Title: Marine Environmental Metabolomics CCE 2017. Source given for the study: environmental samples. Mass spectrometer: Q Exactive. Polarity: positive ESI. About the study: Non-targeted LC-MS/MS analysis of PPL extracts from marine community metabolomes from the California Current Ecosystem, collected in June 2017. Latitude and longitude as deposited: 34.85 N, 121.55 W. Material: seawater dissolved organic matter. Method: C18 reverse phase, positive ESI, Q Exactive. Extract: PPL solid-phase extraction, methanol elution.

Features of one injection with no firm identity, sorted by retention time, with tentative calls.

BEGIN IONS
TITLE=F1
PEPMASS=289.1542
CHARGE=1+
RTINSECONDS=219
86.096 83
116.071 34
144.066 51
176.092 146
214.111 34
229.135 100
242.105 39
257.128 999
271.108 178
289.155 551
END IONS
Tentatively COC(=O)c1ccc(C)cc1C1=NC(C)(C(C)C)C(=O)N1 (C16H20N2O3, [M+H]+).
Candidates for C16H20N2O3 [M+H]+, with the chance of each: COC(=O)c1ccc(C)cc1C1=NC(C)(C(C)C)C(=O)N1: 0.60; Imazamethabenz methyl (meta), COC(=O)c1cc(C)ccc1C1=NC(C)(C(C)C)C(=O)N1: 0.16; Rollipyrrole, C=CC1=C(C)C(=O)NC1(C=C1NC(=O)C(CC)=C1C)OC: 0.06; CCC1=C(C)C(=O)NC1=Cc1[nH]c(C)c(C(=O)OC)c1C: 0.04; not listed: 0.14
Peak assignments: m/z 86.096 C5H12N+; m/z 144.066 C6H10NO3+; m/z 257.128 C15H17N2O2+; m/z 289.155 C16H21N2O3+ (precursor)

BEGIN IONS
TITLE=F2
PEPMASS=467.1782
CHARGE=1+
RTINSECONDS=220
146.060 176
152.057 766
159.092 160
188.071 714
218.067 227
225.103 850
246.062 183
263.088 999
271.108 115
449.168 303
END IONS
Ion C21H23N8O5+, likely [M+H]+ of C21H22N8O5; structure open. Likely class: Carboxylic acids and derivatives.
Peak assignments: m/z 146.060 C9H8NO+; m/z 152.057 C5H6N5O+; m/z 159.092 C10H11N2+; m/z 188.071 C11H10NO2+; m/z 218.067 C9H8N5O2+; m/z 225.103 C14H13N2O+; m/z 246.062 C10H8N5O3+; m/z 263.088 C10H11N6O3+; m/z 271.108 C15H15N2O3+; m/z 449.168 C21H21N8O4+

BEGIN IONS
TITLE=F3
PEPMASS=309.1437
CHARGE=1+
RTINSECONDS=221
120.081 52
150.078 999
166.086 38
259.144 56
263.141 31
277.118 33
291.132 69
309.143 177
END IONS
Ion formula probably C15H21N2O5+.

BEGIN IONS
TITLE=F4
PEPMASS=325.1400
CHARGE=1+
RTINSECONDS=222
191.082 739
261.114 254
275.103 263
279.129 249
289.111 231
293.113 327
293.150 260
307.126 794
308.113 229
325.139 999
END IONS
Composition C15H21N2O6+; not identified further.
Peak assignments: m/z 191.082 C10H11N2O2+; m/z 275.103 C14H15N2O4+; m/z 293.113 C14H17N2O5+; m/z 308.113 C15H18NO6+; m/z 325.139 C15H21N2O6+ (precursor)

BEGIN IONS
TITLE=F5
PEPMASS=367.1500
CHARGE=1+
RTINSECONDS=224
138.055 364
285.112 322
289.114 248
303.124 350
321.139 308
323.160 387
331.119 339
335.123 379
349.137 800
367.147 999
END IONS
Neutral losses: CH4O to 335.123, CO2 to 323.160. By mass alone: 138.055 C7H8NO2+.

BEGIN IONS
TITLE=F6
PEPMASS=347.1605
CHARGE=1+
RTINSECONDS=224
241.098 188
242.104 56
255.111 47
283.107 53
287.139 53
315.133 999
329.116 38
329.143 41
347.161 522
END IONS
[M+H]+ of C18H22N2O5; a weak lead is COc1cc(-c2nc3c(n2O)C(=O)CC(C)(C)C3)cc(OC)c1OC or something close to it.
Peak assignments: m/z 241.098 C14H13N2O2+; m/z 283.107 C16H15N2O3+; m/z 287.139 C16H19N2O3+; m/z 315.133 C17H19N2O4+; m/z 347.161 C18H23N2O5+ (precursor)

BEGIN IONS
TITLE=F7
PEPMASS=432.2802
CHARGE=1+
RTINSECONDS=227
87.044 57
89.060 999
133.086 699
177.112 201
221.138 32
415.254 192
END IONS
[M+NH4]+ of C18H38O10, probably Nonaethylene glycol, OCCOCCOCCOCCOCCOCCOCCOCCOCCO. Likely class: Organooxygen compounds.
Candidates for C18H38O10 [M+NH4]+, with the chance of each: Nonaethylene glycol, OCCOCCOCCOCCOCCOCCOCCOCCOCCO: 0.88; not listed: 0.12
Peak assignments: m/z 87.044 C4H7O2+; m/z 89.060 C4H9O2+ (*CCOCCO); m/z 133.086 C6H13O3+ (*CCOCCOCCO); m/z 177.112 C8H17O4+ (*CCOCCOCCOCCO); m/z 415.254 C18H39O10+

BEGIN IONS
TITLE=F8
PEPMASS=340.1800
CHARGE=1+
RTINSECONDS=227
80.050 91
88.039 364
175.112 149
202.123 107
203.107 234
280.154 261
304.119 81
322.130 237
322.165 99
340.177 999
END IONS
Reads as calcium adduct ion (CaC16H30NO4+).

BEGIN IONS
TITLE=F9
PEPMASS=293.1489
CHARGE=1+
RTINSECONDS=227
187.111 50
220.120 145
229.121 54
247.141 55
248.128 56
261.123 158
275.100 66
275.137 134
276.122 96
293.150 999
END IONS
Ion C15H21N2O4+, likely [M+H]+ of C15H20N2O4; structure open.
Peak assignments: m/z 220.120 C12H16N2O2+•; m/z 248.128 C14H18NO3+; m/z 261.123 C14H17N2O3+; m/z 276.122 C15H18NO4+; m/z 293.150 C15H21N2O4+ (precursor)

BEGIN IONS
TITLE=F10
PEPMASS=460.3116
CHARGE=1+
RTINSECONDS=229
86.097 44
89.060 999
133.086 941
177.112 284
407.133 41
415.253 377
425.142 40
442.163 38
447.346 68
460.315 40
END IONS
Tentatively PEG-10EO, CCOCCOCCOCCOCCOCCOCCOCCOCCOCCO (C20H42O10, [M+NH4]+). Likely class: Organooxygen compounds.
Candidates for C20H42O10 [M+NH4]+, with the chance of each: PEG-10EO, CCOCCOCCOCCOCCOCCOCCOCCOCCOCCO: 0.52; not listed: 0.48
Peak assignments: m/z 89.060 C4H9O2+; m/z 133.086 C6H13O3+; m/z 177.112 C8H17O4+; m/z 415.253 C18H39O10+; m/z 460.315 C20H46NO10+ (precursor)

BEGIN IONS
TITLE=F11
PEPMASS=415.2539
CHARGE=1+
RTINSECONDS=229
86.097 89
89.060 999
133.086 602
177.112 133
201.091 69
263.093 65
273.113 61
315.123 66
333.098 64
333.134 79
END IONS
[M+H]+ of C18H38O10, probably Nonaethylene glycol, OCCOCCOCCOCCOCCOCCOCCOCCOCCO. Likely class: Organooxygen compounds.
Candidates for C18H38O10 [M+H]+, with the chance of each: Nonaethylene glycol, OCCOCCOCCOCCOCCOCCOCCOCCOCCO: 0.83; not listed: 0.17
Peak assignments: m/z 89.060 C4H9O2+ (*CCOCCO); m/z 133.086 C6H13O3+ (*CCOCCOCCO); m/z 177.112 C8H17O4+ (*CCOCCOCCOCCO); m/z 201.091 C13H13O2+

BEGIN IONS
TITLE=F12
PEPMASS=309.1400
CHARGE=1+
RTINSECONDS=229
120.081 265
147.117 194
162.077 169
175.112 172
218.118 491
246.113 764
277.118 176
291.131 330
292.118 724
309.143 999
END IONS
Reads as calcium adduct ion (CaC10H27N3O3S+).

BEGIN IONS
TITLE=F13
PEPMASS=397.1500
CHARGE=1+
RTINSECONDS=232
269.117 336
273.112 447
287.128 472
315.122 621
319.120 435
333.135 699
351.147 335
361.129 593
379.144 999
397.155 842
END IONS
Neutral losses: 2 H2O to 361.129, CH2O2 + H2O to 333.135.

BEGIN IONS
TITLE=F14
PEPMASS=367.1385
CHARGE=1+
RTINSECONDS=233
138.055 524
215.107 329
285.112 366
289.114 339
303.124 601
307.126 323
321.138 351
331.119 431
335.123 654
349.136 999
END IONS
Ion C18H23O8+, likely [M+H]+ of C18H22O8; structure open.

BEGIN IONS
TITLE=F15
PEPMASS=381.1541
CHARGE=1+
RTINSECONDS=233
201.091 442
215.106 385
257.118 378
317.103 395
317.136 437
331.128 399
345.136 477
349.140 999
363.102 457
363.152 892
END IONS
Composition C19H25O8+; not identified further. Possibly formed in the source.

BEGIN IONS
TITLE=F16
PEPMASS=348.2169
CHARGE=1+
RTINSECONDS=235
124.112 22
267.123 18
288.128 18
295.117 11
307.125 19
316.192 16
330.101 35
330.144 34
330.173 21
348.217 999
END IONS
Ion C20H30NO4+, likely [M+H]+ of C20H29NO4; structure open.

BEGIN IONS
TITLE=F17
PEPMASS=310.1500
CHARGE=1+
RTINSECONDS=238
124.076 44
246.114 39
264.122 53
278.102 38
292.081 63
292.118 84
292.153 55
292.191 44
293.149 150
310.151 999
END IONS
Unknown.

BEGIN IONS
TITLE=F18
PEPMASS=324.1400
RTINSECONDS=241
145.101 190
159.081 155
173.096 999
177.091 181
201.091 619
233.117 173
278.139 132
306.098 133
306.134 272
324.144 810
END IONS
Reads as calcium adduct ion (CaC16H27NOCl+).

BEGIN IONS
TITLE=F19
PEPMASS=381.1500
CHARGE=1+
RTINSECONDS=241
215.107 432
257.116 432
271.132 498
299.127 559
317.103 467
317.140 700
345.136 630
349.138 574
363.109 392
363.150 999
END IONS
Reads as calcium adduct ion (CaC14H31NO6S+).

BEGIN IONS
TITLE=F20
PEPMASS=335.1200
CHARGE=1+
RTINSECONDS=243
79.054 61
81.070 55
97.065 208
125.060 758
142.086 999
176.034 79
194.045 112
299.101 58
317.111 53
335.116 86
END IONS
By mass alone: 142.086 C7H12NO2+, 125.060 C7H9O2+, 97.065 C6H9O+, 81.070 C6H9+, 79.054 C6H7+. Ranked ion formulas (unconfirmed): C11H19N4O8+ 0.49.

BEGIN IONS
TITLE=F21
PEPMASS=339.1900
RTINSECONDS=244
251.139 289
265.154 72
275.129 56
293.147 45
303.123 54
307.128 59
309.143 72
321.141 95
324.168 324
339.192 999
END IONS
Neutral losses: C2H6O to 293.147.

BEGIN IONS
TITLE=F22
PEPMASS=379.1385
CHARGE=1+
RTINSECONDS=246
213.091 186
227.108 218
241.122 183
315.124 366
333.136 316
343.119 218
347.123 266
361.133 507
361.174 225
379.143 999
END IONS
Neutral losses: CH2O2 + H2O to 315.124.

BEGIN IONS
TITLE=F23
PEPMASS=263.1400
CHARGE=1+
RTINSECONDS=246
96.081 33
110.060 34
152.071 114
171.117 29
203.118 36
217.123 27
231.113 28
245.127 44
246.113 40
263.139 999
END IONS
Ion formula probably C14H19N2O3+. This scan alone may not settle the call.
Peak assignments: m/z 96.081 C6H10N+; m/z 110.060 C6H8NO+; m/z 152.071 C8H10NO2+; m/z 171.117 C13H15+; m/z 203.118 C12H15N2O+; m/z 231.113 C13H15N2O2+; m/z 246.113 C14H16NO3+; m/z 263.139 C14H19N2O3+ (precursor)

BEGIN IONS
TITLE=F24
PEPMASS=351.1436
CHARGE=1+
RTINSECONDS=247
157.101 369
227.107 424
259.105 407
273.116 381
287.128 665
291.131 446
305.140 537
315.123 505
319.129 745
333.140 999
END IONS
Neutral losses: 2 H2O to 315.123, CH2O2 + H2O to 287.128.

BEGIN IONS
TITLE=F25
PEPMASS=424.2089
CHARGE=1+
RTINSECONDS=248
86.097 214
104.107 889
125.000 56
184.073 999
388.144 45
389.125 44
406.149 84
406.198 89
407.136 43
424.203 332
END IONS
Ion C18H35NO8P+, likely [M+H]+ of C18H34NO8P; structure open. Likely class: Glycerophospholipids.
Peak assignments: m/z 86.097 C5H12N+; m/z 104.107 C5H14NO+; m/z 125.000 C2H6O4P+; m/z 184.073 C5H15NO4P+; m/z 406.198 C18H33NO7P+

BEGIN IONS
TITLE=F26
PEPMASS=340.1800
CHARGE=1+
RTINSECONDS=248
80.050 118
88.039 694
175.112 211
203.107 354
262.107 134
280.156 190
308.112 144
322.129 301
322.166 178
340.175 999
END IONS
Reads as calcium adduct ion (CaC16H30NO4+).

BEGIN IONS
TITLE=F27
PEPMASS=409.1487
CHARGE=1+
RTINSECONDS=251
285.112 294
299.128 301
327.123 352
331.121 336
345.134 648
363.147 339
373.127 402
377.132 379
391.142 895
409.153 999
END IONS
Neutral losses: 2 H2O to 373.127.

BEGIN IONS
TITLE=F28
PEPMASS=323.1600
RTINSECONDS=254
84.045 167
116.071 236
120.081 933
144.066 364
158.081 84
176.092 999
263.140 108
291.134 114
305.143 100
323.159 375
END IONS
[M+H]+ of C16H22N2O5; a weak lead is COC(=O)CCC(NC(=O)C(N)Cc1ccccc1)C(=O)OC or something close to it. Likely class: Carboxylic acids and derivatives.
Candidates for C16H22N2O5 [M+H]+, with the chance of each: COC(=O)CCC(NC(=O)C(N)Cc1ccccc1)C(=O)OC: 0.70; not listed: 0.30
Peak assignments: m/z 84.045 C4H6NO+; m/z 116.071 C5H10NO2+; m/z 120.081 C8H10N+; m/z 144.066 C6H10NO3+; m/z 158.081 C7H12NO3+; m/z 176.092 C7H14NO4+; m/z 263.140 C14H19N2O3+; m/z 291.134 C15H19N2O4+; m/z 323.159 C16H23N2O5+ (precursor)

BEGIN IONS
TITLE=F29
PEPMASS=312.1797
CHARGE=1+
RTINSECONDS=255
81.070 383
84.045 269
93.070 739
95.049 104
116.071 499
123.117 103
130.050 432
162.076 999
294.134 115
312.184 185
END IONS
By mass alone: 162.076 C6H12NO4+, 130.050 C5H8NO3+, 123.117 C9H15+, 116.071 C5H10NO2+, 95.049 C6H7O+, 93.070 C7H9+, 84.045 C4H6NO+, 81.070 C6H9+. Ranked ion formulas (unconfirmed): C16H26NO5+ 0.47.

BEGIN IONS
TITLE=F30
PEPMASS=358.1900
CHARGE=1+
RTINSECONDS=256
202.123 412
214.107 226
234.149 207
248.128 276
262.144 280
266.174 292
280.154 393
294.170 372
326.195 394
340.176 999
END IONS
Reads as calcium adduct ion (CaC16H32NO5+).

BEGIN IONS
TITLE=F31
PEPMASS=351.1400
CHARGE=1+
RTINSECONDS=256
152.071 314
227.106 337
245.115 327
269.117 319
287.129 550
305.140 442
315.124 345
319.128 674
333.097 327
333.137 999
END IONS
Reads as calcium adduct ion (CaC18H28O2Cl+).

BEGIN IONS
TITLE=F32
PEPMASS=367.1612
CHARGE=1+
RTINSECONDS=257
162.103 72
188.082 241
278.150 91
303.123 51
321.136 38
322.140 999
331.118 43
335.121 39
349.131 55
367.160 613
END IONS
Ion formula probably C16H23N4O6+. This scan alone may not settle the call.
Peak assignments: m/z 162.103 C9H12N3+; m/z 188.082 C10H10N3O+; m/z 278.150 C14H20N3O3+; m/z 322.140 C15H20N3O5+; m/z 367.160 C16H23N4O6+ (precursor)

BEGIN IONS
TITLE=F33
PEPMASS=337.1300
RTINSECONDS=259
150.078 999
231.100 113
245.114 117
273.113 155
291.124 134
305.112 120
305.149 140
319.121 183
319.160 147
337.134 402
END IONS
Reads as calcium adduct ion (CaC14H26O5Na+).

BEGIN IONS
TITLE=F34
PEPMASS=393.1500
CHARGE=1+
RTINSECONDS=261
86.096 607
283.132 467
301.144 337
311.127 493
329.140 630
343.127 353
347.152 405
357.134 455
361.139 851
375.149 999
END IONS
Reads as calcium adduct ion (CaC15H31NO6S+).
